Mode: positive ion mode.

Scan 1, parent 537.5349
strong (>30%): 282.2791 [C18H36NO+]
medium (5-30%): 281.2959 [C18H37N2+] 283.2810 299.3036
weak (<5%): 254.2488 256.2634 264.2706 266.2815 280.2619 284.2887 300.3072 309.1068 310.3084 365.1695
Annotation: Likely formula C34H68N2O2 ([M+H]+, ion C34H69N2O2+). A better scan would help confirm this. Eluted at 9.7 min.
Candidates for C34H68N2O2 [M+H]+, with the chance of each: N-[2-(hexadecanoylamino)ethyl]hexadecanamide, CCCCCCCCCCCCCCCC(=O)NCCNC(=O)CCCCCCCCCCCCCCC, p=0.36; something else, p=0.64

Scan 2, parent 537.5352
strong (>30%): 282.2795 [C18H36NO+]
medium (5-30%): 281.2954 [C18H37N2+] 283.2828 299.3068
weak (<5%): 254.2490 284.2868 300.3098 537.5397 [precursor]
Annotation: [M+H]+ of C34H68N2O2; a weak lead is N-[2-(hexadecanoylamino)ethyl]hexadecanamide, CCCCCCCCCCCCCCCC(=O)NCCNC(=O)CCCCCCCCCCCCCCC or something close to it. Class: Fatty Acyls. Eluted at 9.8 min.
Candidates for C34H68N2O2 [M+H]+, with the chance of each: N-[2-(hexadecanoylamino)ethyl]hexadecanamide, CCCCCCCCCCCCCCCC(=O)NCCNC(=O)CCCCCCCCCCCCCCC, p=0.50; something else, p=0.50

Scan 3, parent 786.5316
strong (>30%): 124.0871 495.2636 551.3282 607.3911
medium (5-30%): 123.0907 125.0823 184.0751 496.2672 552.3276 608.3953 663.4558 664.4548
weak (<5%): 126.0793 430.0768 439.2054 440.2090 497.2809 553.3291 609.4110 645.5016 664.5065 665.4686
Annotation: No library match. Formula: undetermined. Fragments with one fitting formula: 125.0823 C5H9N4+, 124.0871 C6H10N3+. Eluted at 9.8 min.

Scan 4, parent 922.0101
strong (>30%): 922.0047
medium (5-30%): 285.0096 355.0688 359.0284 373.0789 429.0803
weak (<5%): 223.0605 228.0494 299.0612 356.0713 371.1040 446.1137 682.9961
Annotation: Reads as siloxane background ion. A better scan would help confirm this. Eluted at 9.8 min.

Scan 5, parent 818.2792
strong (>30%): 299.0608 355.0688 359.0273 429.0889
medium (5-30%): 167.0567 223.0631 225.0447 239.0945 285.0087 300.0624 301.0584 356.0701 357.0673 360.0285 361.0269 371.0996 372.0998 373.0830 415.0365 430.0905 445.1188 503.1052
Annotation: Reads as siloxane background ion. Eluted at 9.9 min.

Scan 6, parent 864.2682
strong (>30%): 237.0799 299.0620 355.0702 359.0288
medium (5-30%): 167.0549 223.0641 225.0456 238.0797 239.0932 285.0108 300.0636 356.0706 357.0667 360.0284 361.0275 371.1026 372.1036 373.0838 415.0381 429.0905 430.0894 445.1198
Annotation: Reads as siloxane background ion. Eluted at 9.9 min.

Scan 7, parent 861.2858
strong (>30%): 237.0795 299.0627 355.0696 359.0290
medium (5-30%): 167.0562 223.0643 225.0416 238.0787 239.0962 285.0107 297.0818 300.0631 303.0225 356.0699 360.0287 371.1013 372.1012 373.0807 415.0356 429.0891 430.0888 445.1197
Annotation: Reads as siloxane background ion. Eluted at 9.9 min.

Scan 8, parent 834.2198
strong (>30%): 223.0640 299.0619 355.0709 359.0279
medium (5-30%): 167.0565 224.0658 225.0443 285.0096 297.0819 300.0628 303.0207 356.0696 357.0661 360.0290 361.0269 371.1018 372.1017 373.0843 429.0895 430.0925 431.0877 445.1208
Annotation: Reads as siloxane background ion. Eluted at 9.9 min.

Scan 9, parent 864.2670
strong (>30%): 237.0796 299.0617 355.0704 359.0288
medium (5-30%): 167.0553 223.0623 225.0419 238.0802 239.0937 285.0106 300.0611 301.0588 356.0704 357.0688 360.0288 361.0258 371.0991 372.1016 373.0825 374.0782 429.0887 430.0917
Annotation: Reads as siloxane background ion. Eluted at 9.9 min.

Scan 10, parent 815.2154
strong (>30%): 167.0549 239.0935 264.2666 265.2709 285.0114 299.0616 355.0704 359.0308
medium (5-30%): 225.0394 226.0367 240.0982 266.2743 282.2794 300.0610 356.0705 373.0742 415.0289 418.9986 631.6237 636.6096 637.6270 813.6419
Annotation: Reads as siloxane background ion. A better scan would help confirm this. Eluted at 9.9 min.

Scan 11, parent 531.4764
strong (>30%): 107.0496 [C7H7O+] 149.0591 [C9H9O2+] 163.1134
medium (5-30%): 108.0553 147.0818 151.0977 167.0684 189.0941 205.1292 205.1584 [C14H21O+] 219.1784 223.0761 515.4451 [C34H59O3+] 529.4095 531.4807 [precursor]
weak (<5%): 109.0993 164.1189 236.1740 400.0508
Annotation: Likely Irganox 1076, CCCCCCCCCCCCCCCCCCOC(=O)CCc1cc(C(C)(C)C)c(O)c(C(C)(C)C)c1 or a close isomer (C35H62O3, [M+H]+). Class: Fatty Acyls. Eluted at 10.0 min.
Candidates for C35H62O3 [M+H]+, with the chance of each: Irganox 1076, CCCCCCCCCCCCCCCCCCOC(=O)CCc1cc(C(C)(C)C)c(O)c(C(C)(C)C)c1, p=0.28; docosyl 3-(3-tert-butyl-4-hydroxyphenyl)propanoate, CCCCCCCCCCCCCCCCCCCCCCOC(=O)CCc1ccc(O)c(C(C)(C)C)c1, p=0.09; octadecyl 3-(2,3-ditert-butyl-4-hydroxyphenyl)propanoate, CCCCCCCCCCCCCCCCCCOC(=O)CCc1ccc(O)c(C(C)(C)C)c1C(C)(C)C, p=0.07; hexacosyl 3-(4-hydroxyphenyl)propanoate, CCCCCCCCCCCCCCCCCCCCCCCCCCOC(=O)CCc1ccc(O)cc1, p=0.05; octadecyl 3-(2,6-ditert-butyl-4-hydroxyphenyl)propanoate, CCCCCCCCCCCCCCCCCCOC(=O)CCc1c(C(C)(C)C)cc(O)cc1C(C)(C)C, p=0.05; something else, p=0.46

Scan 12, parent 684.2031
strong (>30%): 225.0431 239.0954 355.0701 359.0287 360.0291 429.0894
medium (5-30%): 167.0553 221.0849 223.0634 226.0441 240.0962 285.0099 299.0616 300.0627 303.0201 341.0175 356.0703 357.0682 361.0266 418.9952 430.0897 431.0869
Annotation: Reads as siloxane background ion. Eluted at 10.2 min.

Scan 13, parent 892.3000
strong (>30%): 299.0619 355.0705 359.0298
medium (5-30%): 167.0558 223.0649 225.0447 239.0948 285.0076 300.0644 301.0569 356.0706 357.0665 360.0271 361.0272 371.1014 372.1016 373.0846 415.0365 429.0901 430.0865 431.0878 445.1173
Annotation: Reads as siloxane background ion. Eluted at 10.4 min.

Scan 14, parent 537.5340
strong (>30%): 282.2793 [C18H36NO+]
medium (5-30%): 281.2956 [C18H37N2+] 283.2861 284.2889 299.3026 300.3116
weak (<5%): 219.0597 300.1351 519.5128
Annotation: [M+H]+ of C34H68N2O2; a weak lead is N-[2-(hexadecanoylamino)ethyl]hexadecanamide, CCCCCCCCCCCCCCCC(=O)NCCNC(=O)CCCCCCCCCCCCCCC or something close to it. Class: Fatty Acyls. Eluted at 10.4 min.
Candidates for C34H68N2O2 [M+H]+, with the chance of each: N-[2-(hexadecanoylamino)ethyl]hexadecanamide, CCCCCCCCCCCCCCCC(=O)NCCNC(=O)CCCCCCCCCCCCCCC, p=0.39; something else, p=0.61

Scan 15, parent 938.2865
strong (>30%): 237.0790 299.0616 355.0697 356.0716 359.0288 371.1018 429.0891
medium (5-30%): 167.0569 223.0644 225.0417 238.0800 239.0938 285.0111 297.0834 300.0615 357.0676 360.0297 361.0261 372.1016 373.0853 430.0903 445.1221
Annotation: Reads as siloxane background ion. Eluted at 10.5 min.

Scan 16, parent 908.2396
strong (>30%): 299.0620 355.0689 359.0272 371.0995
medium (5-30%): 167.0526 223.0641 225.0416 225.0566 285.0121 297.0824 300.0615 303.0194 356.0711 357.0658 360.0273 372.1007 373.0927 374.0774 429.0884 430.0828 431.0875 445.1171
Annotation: Reads as siloxane background ion. Eluted at 10.5 min.

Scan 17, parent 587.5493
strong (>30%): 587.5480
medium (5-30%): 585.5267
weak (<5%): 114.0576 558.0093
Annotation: The ion is C36H72N2NaO2+. Another ion of the same compound would help confirm this. Eluted at 10.5 min.

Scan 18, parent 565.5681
strong (>30%): 282.2797 [C18H36NO+] 310.3095 [C20H40NO+]
medium (5-30%): 132.1008 191.1776 281.2943 [C18H37N2+] 283.2820 299.3007 300.3142 307.3076 309.3247 311.3173 327.3348 328.3412 563.3745 565.5619 [precursor]
weak (<5%): 210.1458 537.9963
Annotation: Best ion formula, uncertain: C36H73N2O2+. This spectrum alone may not be enough to confirm it. Eluted at 10.5 min.
Candidates for C36H72N2O2 [M+H]+, with the chance of each: N-[2-(hexadecanoylamino)ethyl]octadecanamide, CCCCCCCCCCCCCCCCCC(=O)NCCNC(=O)CCCCCCCCCCCCCCC, p=0.10; CCCCCCCCCCCCCCCC(=O)NCCN(CC)C(=O)CCCCCCCCCCCCCCC (in silico), p=0.04; something else, p=0.86

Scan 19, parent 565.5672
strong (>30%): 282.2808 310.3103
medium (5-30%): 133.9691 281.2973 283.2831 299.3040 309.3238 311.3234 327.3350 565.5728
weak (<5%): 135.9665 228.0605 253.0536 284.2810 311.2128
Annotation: Best ion formula, uncertain: C36H73N2O2+. This spectrum alone may not be enough to confirm it. Eluted at 10.5 min.

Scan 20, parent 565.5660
strong (>30%): 282.2792 [C18H36NO+] 310.3101 [C20H40NO+]
medium (5-30%): 281.2942 [C18H37N2+] 283.2817 299.3045 300.3096 309.3260 [C20H41N2+] 311.3151 327.3368 [C20H43N2O+]
weak (<5%): 284.2832 312.3182 328.3376 329.3427 563.3765 565.5662 [precursor]
Annotation: Likely N-[2-(hexadecanoylamino)ethyl]octadecanamide, CCCCCCCCCCCCCCCCCC(=O)NCCNC(=O)CCCCCCCCCCCCCCC or a close isomer (C36H72N2O2, [M+H]+). Class: Fatty Acyls. Eluted at 10.6 min.
Candidates for C36H72N2O2 [M+H]+, with the chance of each: N-[2-(hexadecanoylamino)ethyl]octadecanamide, CCCCCCCCCCCCCCCCCC(=O)NCCNC(=O)CCCCCCCCCCCCCCC, p=0.73; something else, p=0.27

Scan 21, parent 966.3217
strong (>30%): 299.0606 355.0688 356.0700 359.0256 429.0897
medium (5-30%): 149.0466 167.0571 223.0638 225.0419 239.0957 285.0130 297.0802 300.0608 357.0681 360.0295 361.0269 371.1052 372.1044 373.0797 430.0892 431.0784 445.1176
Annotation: Reads as siloxane background ion. Eluted at 11.1 min.

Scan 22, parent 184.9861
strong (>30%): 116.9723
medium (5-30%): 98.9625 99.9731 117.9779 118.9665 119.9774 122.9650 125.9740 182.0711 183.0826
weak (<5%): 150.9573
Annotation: Reads as inorganic or metal-containing ion. Eluted at 11.5 min.

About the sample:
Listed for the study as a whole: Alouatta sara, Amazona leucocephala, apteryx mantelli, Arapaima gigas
Acquired on: maXis
Material: gall bladder
Order: ciconiiformes
Extract: methanol (100%)
Method: positive ESI, C18, maXis qTOF
Study: BileAcid - AnimalExtracts 88 positive
